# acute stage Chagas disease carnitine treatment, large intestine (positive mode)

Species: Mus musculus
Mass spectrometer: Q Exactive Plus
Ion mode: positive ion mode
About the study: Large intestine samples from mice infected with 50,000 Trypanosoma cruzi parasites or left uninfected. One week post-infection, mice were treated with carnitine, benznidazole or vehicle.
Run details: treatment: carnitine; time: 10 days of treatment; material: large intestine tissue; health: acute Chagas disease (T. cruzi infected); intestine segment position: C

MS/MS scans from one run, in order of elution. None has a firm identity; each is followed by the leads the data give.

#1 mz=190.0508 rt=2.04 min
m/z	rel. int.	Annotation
72.0814	38
84.0812	55
86.0969	31
91.0547	42	C7H7+ (C3HNO3 lost)
105.0702	36
105.9633	119
116.0497	38
121.9661	49
134.0601	67	C8H8NO+ (C2O2 lost)
144.0443	46	C9H6NO+ (CH2O2 lost)
146.0600	756	C9H8NO+ (CO2 lost)
149.9529	39
162.0549	999	C9H8NO2+ (CO lost)
163.0585	85
167.9770	32
190.0498	360	C10H8NO3+ precursor
Annotation: Tentative composition C10H8NO3+. (p = 0.71).
Chance of each structure for C10H7NO3 [M+H]+: 40% Kynurenic acid, O=C(O)c1cc(=O)c2ccccc2[nH]1 | 60% other

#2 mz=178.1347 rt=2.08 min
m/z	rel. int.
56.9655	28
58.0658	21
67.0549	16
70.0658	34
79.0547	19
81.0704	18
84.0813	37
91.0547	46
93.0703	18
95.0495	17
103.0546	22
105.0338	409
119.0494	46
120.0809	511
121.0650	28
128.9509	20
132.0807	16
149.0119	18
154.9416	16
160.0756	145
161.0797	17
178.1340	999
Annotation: [M+H]+ of C10H15N3; a weak lead is CC(N)=NCc1cccc(CN)c1 or something close to it.

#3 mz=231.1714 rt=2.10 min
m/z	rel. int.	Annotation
55.0550	105	C4H7+ (C7H16N2O3 lost)
56.0502	99	C3H6N+ (C8H17NO3 lost)
60.0815	91	C3H10N+ (C8H13NO3 lost)
69.0705	42	C5H9+ (C6H14N2O3 lost)
70.0657	136	C4H8N+ (C7H15NO3 lost)
72.0814	911	C4H10N+ (C7H13NO3 lost)
73.0848	44
84.0450	32
84.0813	101	C5H10N+ (C6H13NO3 lost)
85.0289	999	C4H5O2+ (C7H18N2O lost)
86.0969	286	C5H12N+ (C6H11NO3 lost)
100.0761	198	C5H10NO+ (C6H13NO2 lost)
112.0759	45	C6H10NO+ (C5H13NO2 lost)
116.0705	41	C5H10NO2+ (C6H13NO lost)
120.0811	31
129.1026	47	C6H13N2O+ (C5H10O2 lost)
132.1020	95	C6H14NO2+ (C5H9NO lost)
168.1382	123	C10H18NO+ (CH5NO2 lost)
173.0809	111
214.1437	340	C11H20NO3+ (NH3 lost)
215.1469	45
231.1702	193	C11H23N2O3+ precursor
Annotation: Tentative composition C11H23N2O3+. Class: Carboxylic acids and derivatives. (p = 0.65)

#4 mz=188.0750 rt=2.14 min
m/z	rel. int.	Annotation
57.0706	66	C4H9+ (C4H5NO2S lost)
58.9957	72	C2H3S+ (C6H11NO2 lost)
84.0813	152	C5H10N+ (C3H4O2S lost)
85.0289	999	C4H5O2+ (C4H9NS lost)
86.0322	39
86.9903	31
142.0685	84	C7H12NS+ (CH2O2 lost)
146.0599	46
162.0549	199
188.0737	158	C8H14NO2S+ precursor
Annotation: C8H14NO2S+; most likely C8H13NO2S as [M+H]+. No structure assigned. This scan alone may not settle the call. (p = 0.75)

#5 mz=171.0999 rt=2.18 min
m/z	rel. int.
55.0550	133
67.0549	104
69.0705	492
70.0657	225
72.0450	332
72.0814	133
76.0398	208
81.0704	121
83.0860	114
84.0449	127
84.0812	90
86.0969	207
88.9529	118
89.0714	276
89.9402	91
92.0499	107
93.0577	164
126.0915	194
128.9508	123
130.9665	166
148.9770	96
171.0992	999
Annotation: Unassigned.

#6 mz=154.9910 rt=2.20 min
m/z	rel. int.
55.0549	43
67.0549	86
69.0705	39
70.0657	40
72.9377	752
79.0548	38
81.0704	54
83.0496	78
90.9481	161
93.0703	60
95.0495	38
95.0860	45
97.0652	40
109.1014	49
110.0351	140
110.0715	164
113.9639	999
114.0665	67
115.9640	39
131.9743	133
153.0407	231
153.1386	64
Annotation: Likely iron adduct ion: FeC4H7N2O+. (p = 0.94)

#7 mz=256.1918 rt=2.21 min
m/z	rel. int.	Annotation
55.0550	122	C4H7+
57.0706	77	C4H9+ (C10H17NO3 lost)
60.0451	104	C2H6NO+ (C12H20O2 lost)
67.0549	77	C5H7+ (C9H19NO3 lost)
69.0705	120	C5H9+ (C9H17NO3 lost)
70.0657	400	C4H8N+ (C10H18O3 lost)
72.0814	192	C4H10N+ (C10H16O3 lost)
81.0704	74	C6H9+ (C8H17NO3 lost)
84.0449	95	C4H6NO+ (C10H20O2 lost)
84.0813	413	C5H10N+ (C9H16O3 lost)
85.0289	210	C4H5O2+ (C10H21NO lost)
86.0969	276	C5H12N+ (C9H14O3 lost)
93.0702	67	C7H9+ (C7H17NO3 lost)
95.0860	61	C7H11+ (C7H15NO3 lost)
104.1073	349	C5H14NO+ (C9H12O2 lost)
110.0716	101
120.0809	114	C8H10N+ (C6H16O3 lost)
125.0000	58
129.1023	124
220.1694	126	C14H22NO+ (2 H2O lost)
238.1798	184	C14H24NO2+ (H2O lost)
256.1904	999	C14H26NO3+ precursor
Annotation: Tentative composition C14H26NO3+. This scan alone may not settle the call. (p = 0.77)

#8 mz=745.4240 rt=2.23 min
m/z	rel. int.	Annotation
56.0502	56	C3H6N+
60.0451	58	C2H6NO+
69.0705	46	C5H9+
70.0657	999	C4H8N+
72.0813	162	C4H10N+
74.0605	53	C3H8NO+
84.0449	172	C4H6NO+
84.0812	249	C5H10N+
86.0968	735	C5H12N+
102.0552	78	C4H8NO2+
110.0715	100	C5H8N3+
112.0871	97	C5H10N3+
115.0868	105	C5H11N2O+
116.0708	48	C5H10NO2+
129.1023	176	C6H13N2O+
130.0499	68	C5H8NO3+
136.0758	67	C8H10NO+
147.0765	55	C5H11N2O3+
211.1568	40	C10H19N4O+
225.1230	40	C11H17N2O3+
253.1655	90
745.4198	100	C31H57N10O11+ precursor
Annotation: Tentative composition C31H57N10O11+. (p = 0.57)

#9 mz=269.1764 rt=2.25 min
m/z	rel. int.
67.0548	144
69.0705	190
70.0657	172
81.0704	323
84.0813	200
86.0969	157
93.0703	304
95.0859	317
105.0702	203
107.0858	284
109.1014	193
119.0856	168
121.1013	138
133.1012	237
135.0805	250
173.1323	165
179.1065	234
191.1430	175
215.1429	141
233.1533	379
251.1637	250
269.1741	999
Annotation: Fragments with one fitting formula: 133.1012 C10H13+, 121.1013 C9H13+, 119.0856 C9H11+, 109.1014 C8H13+, 107.0858 C8H11+, 105.0702 C8H9+, 95.0859 C7H11+, 93.0703 C7H9+, 86.0969 C5H12N+, 84.0813 C5H10N+, 81.0704 C6H9+, 70.0657 C4H8N+, 69.0705 C5H9+, 67.0548 C5H7+.

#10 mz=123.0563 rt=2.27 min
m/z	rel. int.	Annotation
78.0344	35	C5H4N+ (CH3NO lost)
79.0548	9
80.0500	253	C5H6N+ (HNCO lost)
81.0533	12
81.0703	9
95.0495	14
96.0448	82	C5H6NO+ (HCN lost)
100.0247	8
105.0701	8
106.0291	18	C6H4NO+ (NH3 lost)
123.0554	999	C6H7N2O+ precursor
Annotation: [M+H]+ of C6H6N2O; probably Nicotinamide, NC(=O)c1cccnc1 or a near isomer. (p = 0.83).
Chance of each structure for C6H6N2O [M+H]+: 47% Nicotinamide, NC(=O)c1cccnc1 | 53% other

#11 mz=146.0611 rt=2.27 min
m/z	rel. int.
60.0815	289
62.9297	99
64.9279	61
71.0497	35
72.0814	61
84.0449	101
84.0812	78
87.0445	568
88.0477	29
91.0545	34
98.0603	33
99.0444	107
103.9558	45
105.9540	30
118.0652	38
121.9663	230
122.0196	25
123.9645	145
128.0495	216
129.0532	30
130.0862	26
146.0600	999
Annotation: Tentative composition C9H8NO+.

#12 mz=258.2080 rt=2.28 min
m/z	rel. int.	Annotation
55.0549	26
58.0658	30
60.0815	84	C3H10N+ (C11H18O3 lost)
67.0548	47	C5H7+ (C9H21NO3 lost)
69.0705	58	C5H9+ (C9H19NO3 lost)
70.0657	176	C4H8N+ (C10H20O3 lost)
81.0704	84	C6H9+ (C8H19NO3 lost)
84.0813	38	C5H10N+ (C9H18O3 lost)
85.0289	873	C4H5O2+ (C10H23NO lost)
86.0321	31
86.0969	59	C5H12N+ (C9H16O3 lost)
95.0859	73	C7H11+ (C7H17NO3 lost)
97.0650	33
104.1073	97	C5H14NO+ (C9H14O2 lost)
199.0964	88
222.1850	164	C14H24NO+ (2 H2O lost)
240.1955	471	C14H26NO2+ (H2O lost)
241.1990	72
256.2634	36
258.2058	999	C14H28NO3+ precursor
Annotation: Tentative composition C14H28NO3+. (p = 0.80)

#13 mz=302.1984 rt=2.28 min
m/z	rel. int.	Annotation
55.0549	60	C4H7+
60.0815	167	C3H10N+
69.0705	57	C5H9+
70.0657	262	C4H8N+
72.0814	116	C4H10N+
79.0547	61	C6H7+
81.0704	907	C6H9+
84.0813	206	C5H10N+
85.0289	673	C4H5O2+
86.0969	451	C5H12N+
95.0857	48	C7H11+
99.0808	637	C6H11O+
110.0715	56
120.0810	53	C8H10N+ (C7H18O5 lost)
129.1023	53
132.1020	47	C6H14NO2+ (C9H14O3 lost)
143.1180	92
144.1018	64	C7H14NO2+ (C8H14O3 lost)
159.0911	66
171.1131	60
243.1226	77	C12H19O5+ (C3H9N lost)
302.1958	999	C15H28NO5+ precursor
Annotation: C15H28NO5+; most likely C15H27NO5 as [M+H]+. No structure assigned. (p = 0.76).
Chance of each structure for C15H27NO5 [M+H]+: 12% CC1CCCC(CC(=O)OC(CC(=O)[O-])C[N+](C)(C)C)O1 (in silico) | 88% other

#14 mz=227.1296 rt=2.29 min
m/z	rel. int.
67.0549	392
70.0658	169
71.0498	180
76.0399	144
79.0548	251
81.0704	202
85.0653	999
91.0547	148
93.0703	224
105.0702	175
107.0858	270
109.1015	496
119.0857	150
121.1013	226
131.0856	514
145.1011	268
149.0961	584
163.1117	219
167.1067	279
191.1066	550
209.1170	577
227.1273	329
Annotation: Fragments with one fitting formula: 121.1013 C9H13+, 119.0857 C9H11+, 109.1015 C8H13+, 107.0858 C8H11+, 105.0702 C8H9+, 93.0703 C7H9+, 91.0547 C7H7+, 85.0653 C5H9O+, 81.0704 C6H9+, 79.0548 C6H7+, 71.0498 C4H7O+, 70.0658 C4H8N+, 67.0549 C5H7+.

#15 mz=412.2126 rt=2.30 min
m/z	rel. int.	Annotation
56.0502	55	C3H6N+
60.0815	146	C3H10N+
67.0549	79	C5H7+
70.0657	446	C4H8N+
71.0735	35
72.0814	159	C4H10N+
84.0449	106	C4H6NO+
84.0813	179	C5H10N+
86.0969	656	C5H12N+
102.0553	40	C4H8NO2+
104.1073	999	C5H14NO+
105.1106	42
109.1013	70	C8H13+
110.0715	130
116.0708	51	C5H10NO2+
120.0810	101	C8H10N+
124.9999	255	C2H6O4P+
129.1022	96
184.0733	865	C5H15NO4P+
185.0770	51
394.1977	55
412.2088	387	C17H35NO8P+ precursor
Annotation: Tentative composition C17H35NO8P+. (p = 0.53)
